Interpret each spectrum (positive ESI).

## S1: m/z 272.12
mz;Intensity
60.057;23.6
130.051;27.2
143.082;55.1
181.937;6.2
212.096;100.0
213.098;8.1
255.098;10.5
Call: Unassigned. Observed at 12.4 min.

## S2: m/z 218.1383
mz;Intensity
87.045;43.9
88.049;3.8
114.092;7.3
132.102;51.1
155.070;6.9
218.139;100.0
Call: Fragments with one fitting formula: 87.045 C4H7O2+. Observed at 12.9 min.

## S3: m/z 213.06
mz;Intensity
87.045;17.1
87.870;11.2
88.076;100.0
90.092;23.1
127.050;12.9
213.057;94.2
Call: Fragments with one fitting formula: 127.050 C5H7N2O2+, 87.045 C4H7O2+. Observed at 14.1 min.

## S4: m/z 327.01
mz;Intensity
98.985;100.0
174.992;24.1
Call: Likely inorganic or metal-containing ion. (p = 0.65). Observed at 14.5 min.

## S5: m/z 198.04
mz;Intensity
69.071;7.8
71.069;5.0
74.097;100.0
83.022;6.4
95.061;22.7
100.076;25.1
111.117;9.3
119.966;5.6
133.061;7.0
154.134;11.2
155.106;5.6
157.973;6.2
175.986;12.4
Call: No annotation. Observed at 14.5 min.

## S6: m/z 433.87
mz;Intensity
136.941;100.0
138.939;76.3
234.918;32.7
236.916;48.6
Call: Likely inorganic or metal-containing ion. (p = 0.80). Observed at 14.9 min.

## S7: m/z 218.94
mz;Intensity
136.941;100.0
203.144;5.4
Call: Likely inorganic or metal-containing ion. (p = 0.65). Observed at 14.9 min.

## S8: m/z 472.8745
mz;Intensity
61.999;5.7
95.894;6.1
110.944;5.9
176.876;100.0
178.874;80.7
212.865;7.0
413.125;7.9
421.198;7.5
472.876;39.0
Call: Likely inorganic or metal-containing ion. (p = 0.65). Observed at 15.1 min.

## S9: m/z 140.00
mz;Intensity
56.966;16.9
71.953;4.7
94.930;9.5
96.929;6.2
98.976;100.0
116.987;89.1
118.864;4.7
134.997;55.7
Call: Likely inorganic or metal-containing ion. (p = 0.80). Observed at 15.7 min.

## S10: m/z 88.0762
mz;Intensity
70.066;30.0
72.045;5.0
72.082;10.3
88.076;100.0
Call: Fragments with one fitting formula: 72.082 C4H10N+, 72.045 C3H6NO+, 70.066 C4H8N+. Often a marker: 70.066 (proline immonium); isomers are possible. Observed at 16.5 min.

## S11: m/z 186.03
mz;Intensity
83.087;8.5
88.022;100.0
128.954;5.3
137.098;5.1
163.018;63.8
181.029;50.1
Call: Unknown. Observed at 24.1 min.

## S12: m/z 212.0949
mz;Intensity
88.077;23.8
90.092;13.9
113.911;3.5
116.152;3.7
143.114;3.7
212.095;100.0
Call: Fragments with one fitting formula: 90.092 C4H12NO+, 88.077 C4H10NO+. Observed at 25.2 min.

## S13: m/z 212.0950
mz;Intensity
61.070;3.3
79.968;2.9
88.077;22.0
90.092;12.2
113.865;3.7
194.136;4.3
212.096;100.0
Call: Fragments with one fitting formula: 90.092 C4H12NO+, 88.077 C4H10NO+. Observed at 25.7 min.

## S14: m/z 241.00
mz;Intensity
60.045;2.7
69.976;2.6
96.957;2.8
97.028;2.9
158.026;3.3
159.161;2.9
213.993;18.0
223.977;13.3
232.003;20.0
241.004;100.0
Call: Unknown. Observed at 27.1 min.

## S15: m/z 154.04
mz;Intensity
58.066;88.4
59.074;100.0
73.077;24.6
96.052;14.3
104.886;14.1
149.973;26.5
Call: Fragments with one fitting formula: 73.077 C3H9N2+. Observed at 27.1 min.

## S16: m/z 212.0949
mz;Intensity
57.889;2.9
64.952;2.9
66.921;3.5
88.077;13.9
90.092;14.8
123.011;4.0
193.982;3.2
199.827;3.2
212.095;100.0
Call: Fragments with one fitting formula: 90.092 C4H12NO+, 88.077 C4H10NO+. Observed at 27.3 min.

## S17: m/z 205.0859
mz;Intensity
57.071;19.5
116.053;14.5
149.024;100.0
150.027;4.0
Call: Fragments with one fitting formula: 57.071 C4H9+. Observed at 33.3 min.

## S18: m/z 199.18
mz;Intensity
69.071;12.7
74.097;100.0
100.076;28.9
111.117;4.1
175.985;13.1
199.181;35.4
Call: Fragments with one fitting formula: 74.097 C4H12N+, 69.071 C5H9+. Observed at 33.8 min.

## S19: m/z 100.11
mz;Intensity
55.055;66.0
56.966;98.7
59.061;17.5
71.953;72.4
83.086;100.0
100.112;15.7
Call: Unknown. Observed at 34.2 min.

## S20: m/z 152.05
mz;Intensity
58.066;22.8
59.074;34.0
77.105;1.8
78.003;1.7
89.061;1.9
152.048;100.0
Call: Fragments with one fitting formula: 89.061 C4H9O2+, 58.066 C3H8N+. Observed at 34.5 min.

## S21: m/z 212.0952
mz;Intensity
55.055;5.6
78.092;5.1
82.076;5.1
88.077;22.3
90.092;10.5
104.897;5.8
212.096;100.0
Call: Fragments with one fitting formula: 90.092 C4H12NO+, 88.077 C4H10NO+, 55.055 C4H7+. Observed at 36.0 min.

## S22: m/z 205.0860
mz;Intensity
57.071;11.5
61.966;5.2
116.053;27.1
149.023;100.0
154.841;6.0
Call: Fragments with one fitting formula: 57.071 C4H9+. Observed at 38.1 min.

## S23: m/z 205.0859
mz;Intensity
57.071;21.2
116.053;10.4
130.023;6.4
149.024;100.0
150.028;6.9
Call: Fragments with one fitting formula: 57.071 C4H9+. Observed at 38.5 min.

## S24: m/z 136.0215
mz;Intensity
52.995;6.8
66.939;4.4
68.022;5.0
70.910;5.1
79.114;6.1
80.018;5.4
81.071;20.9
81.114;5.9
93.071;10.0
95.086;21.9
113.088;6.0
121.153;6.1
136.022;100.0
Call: No annotation. Observed at 39.8 min.

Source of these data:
Sample origin: Mesorhizobium_sp
Instrument: Q Exactive
Preparation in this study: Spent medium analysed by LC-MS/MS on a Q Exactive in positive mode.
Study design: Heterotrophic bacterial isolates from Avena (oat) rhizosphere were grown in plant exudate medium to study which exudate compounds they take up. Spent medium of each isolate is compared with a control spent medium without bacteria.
Strain: URHA0056
Material: spent medium
Treatment: bacterial isolate incubation in plant exudates
Method: Q Exactive, positive mode, LC-MS/MS
Study: Avena isolates exudates uptake
